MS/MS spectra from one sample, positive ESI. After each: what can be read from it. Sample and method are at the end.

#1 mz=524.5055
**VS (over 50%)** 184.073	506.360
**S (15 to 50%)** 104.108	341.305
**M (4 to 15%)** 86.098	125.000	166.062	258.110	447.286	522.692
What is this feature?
By mass alone: 104.108 C5H14NO+, 86.098 C5H12N+. Often a marker: 104.108 (choline); isomers are possible. Eluted at 151 s.

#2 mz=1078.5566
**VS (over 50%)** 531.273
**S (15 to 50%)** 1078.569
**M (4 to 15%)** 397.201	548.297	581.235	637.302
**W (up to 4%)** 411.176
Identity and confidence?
Tentative composition C66H80NO12+. Another ion of the same compound would help confirm this. Much of the strong signal is not assigned to this ion. Eluted at 159 s.

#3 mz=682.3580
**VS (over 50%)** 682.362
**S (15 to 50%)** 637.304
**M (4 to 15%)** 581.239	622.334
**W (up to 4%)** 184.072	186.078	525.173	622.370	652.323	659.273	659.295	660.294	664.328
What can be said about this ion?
Neutral losses: C2H7N to 637.304. Ranked ion formulas (unconfirmed): C38H52NO10+ 0.10. Eluted at 158 s.

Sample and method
Organism or sample type: Rattus norvegicus
Sample metadata: method: reversed phase LC-QTOF; genotype: high capacity runner; feeding state: Fed; treatment: caloric restriction 40%; time: 52 weeks of diet; material: plasma
Project: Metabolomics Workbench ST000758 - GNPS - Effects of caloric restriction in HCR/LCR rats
